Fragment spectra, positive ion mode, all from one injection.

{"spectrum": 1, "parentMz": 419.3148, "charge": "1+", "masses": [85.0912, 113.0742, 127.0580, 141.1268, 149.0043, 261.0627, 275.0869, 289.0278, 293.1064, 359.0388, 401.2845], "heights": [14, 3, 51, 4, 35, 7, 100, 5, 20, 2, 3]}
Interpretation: Best ion formula, uncertain: C26H43O4+. A better scan would help confirm this. Much of the strong signal is not assigned to this ion. RT = 852 s

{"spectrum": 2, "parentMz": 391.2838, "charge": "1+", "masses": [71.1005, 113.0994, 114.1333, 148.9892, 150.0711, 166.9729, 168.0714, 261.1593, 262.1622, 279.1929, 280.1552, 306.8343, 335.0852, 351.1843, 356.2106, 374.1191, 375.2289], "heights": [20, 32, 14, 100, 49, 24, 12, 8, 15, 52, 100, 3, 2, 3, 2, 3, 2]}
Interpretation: Best ion formula, uncertain: C24H39O4+. A better scan would help confirm this. Much of the strong signal is not assigned to this ion. RT = 867 s

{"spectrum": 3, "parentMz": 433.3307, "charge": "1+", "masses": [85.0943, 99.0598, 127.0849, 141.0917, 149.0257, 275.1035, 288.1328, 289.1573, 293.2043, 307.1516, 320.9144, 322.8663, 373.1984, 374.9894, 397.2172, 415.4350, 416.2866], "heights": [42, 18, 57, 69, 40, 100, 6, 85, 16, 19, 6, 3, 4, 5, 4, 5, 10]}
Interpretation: Best ion formula, uncertain: C27H45O4+. A better scan would help confirm this. Much of the strong signal is not assigned to this ion. RT = 924 s

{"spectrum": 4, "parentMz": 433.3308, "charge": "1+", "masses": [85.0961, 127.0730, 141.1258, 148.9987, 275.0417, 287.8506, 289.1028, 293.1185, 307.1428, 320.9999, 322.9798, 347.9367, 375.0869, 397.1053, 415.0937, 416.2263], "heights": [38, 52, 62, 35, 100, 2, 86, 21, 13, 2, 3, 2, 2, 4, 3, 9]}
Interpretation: Best ion formula, uncertain: C27H45O4+. A better scan would help confirm this. Much of the strong signal is not assigned to this ion. RT = 911 s

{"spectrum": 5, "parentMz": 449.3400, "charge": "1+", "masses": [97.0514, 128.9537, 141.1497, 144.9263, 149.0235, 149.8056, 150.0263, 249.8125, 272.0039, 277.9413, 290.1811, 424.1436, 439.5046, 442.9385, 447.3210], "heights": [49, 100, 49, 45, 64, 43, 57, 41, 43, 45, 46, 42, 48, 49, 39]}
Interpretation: Best ion formula, uncertain: C26H45N2O4+. A better scan would help confirm this. RT = 854 s

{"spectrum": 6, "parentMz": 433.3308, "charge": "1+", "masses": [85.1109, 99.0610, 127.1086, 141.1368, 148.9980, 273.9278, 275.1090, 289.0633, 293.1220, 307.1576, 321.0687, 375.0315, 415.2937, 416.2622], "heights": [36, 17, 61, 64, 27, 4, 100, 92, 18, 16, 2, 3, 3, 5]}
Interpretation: Best ion formula, uncertain: C27H45O4+. A better scan would help confirm this. Much of the strong signal is not assigned to this ion. RT = 899 s

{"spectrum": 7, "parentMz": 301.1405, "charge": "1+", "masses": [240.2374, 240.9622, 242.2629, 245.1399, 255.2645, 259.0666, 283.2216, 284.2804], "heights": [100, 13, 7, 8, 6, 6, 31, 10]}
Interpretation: Ion formula C16H22NaO4+; adduct and structure open. Another ion of the same compound would help confirm this. RT = 865 s

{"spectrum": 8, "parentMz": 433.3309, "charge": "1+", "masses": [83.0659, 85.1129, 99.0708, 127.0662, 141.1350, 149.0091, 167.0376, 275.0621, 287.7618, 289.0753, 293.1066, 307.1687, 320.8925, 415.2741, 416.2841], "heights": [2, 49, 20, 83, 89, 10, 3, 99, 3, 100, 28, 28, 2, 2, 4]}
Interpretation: Best ion formula, uncertain: C27H45O4+. A better scan would help confirm this. Much of the strong signal is not assigned to this ion. RT = 872 s

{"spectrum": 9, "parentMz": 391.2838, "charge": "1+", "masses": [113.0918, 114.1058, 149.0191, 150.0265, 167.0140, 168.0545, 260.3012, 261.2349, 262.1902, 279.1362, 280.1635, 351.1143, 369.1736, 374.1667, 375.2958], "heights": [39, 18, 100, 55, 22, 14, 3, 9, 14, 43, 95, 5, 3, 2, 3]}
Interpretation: Best ion formula, uncertain: C24H39O4+. Much of the strong signal is not assigned to this ion. RT = 923 s

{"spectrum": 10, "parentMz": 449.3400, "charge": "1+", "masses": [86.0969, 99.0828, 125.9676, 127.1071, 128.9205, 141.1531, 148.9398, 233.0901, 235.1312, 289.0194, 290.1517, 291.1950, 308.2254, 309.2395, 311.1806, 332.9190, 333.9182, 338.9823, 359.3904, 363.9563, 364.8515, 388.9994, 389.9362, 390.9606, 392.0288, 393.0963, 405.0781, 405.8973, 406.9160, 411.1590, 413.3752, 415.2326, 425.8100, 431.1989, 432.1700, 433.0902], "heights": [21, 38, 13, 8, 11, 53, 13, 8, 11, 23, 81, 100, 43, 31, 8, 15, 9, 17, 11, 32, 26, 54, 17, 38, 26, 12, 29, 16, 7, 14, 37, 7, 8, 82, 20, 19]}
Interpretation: Best ion formula, uncertain: C26H45N2O4+. A better scan would help confirm this. Much of the strong signal is not assigned to this ion. RT = 855 s

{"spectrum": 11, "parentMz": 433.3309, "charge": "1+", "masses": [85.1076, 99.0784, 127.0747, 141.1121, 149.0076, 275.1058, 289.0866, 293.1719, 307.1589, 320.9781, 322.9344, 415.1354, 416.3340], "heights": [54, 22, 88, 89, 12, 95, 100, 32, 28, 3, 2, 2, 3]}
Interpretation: Best ion formula, uncertain: C27H45O4+. A better scan would help confirm this. Much of the strong signal is not assigned to this ion. RT = 864 s

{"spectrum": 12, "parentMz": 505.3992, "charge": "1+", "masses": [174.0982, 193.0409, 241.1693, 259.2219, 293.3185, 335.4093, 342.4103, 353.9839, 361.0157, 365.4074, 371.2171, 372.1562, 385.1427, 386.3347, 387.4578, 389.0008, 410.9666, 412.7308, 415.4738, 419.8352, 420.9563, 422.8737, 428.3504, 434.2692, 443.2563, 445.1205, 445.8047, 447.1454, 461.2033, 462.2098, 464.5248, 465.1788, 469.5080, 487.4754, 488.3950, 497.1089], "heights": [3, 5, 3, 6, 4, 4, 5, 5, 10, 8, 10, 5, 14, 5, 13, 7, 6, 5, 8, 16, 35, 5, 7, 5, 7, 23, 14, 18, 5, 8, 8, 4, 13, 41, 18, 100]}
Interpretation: Best ion formula, uncertain: C30H53N2O4+. A better scan would help confirm this. Much of the strong signal is not assigned to this ion. RT = 895 s

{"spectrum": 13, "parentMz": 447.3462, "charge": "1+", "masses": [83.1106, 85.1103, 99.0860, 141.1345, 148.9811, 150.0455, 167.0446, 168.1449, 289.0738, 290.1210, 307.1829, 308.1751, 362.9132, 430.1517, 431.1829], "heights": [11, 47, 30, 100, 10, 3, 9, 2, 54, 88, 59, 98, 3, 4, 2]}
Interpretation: Best ion formula, uncertain: C28H47O4+. A better scan would help confirm this. Much of the strong signal is not assigned to this ion. RT = 886 s

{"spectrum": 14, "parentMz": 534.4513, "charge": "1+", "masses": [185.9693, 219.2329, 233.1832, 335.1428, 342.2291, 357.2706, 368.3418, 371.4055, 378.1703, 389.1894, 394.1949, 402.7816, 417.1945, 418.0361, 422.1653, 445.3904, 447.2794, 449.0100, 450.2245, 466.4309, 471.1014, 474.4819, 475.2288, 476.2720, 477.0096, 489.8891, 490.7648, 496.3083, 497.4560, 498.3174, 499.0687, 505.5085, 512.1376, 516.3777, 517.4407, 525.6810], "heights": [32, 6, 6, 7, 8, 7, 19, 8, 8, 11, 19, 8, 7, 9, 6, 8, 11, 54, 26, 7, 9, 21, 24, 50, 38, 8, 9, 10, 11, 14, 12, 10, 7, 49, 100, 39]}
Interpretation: Best ion formula, uncertain: C33H60NO4+. A better scan would help confirm this. Much of the strong signal is not assigned to this ion. RT = 925 s

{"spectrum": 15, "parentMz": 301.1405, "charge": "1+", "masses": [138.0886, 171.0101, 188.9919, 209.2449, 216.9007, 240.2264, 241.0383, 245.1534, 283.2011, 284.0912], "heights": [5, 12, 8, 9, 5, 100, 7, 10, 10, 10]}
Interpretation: Ion formula C16H22NaO4+; adduct and structure open. Another ion of the same compound would help confirm this. RT = 899 s

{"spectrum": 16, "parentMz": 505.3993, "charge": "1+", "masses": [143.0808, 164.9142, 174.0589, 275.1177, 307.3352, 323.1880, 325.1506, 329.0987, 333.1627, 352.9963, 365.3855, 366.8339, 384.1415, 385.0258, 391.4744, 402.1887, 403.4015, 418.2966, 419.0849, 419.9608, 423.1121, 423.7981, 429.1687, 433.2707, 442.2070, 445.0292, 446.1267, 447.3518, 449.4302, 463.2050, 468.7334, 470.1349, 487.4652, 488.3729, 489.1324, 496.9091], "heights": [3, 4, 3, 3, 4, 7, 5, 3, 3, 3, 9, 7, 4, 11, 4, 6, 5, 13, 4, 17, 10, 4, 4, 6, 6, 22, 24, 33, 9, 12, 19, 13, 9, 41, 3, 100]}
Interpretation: Best ion formula, uncertain: C30H53N2O4+. A better scan would help confirm this. Much of the strong signal is not assigned to this ion. RT = 908 s

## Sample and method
Mass spectrometer: LTQ Velos ETD
Sample: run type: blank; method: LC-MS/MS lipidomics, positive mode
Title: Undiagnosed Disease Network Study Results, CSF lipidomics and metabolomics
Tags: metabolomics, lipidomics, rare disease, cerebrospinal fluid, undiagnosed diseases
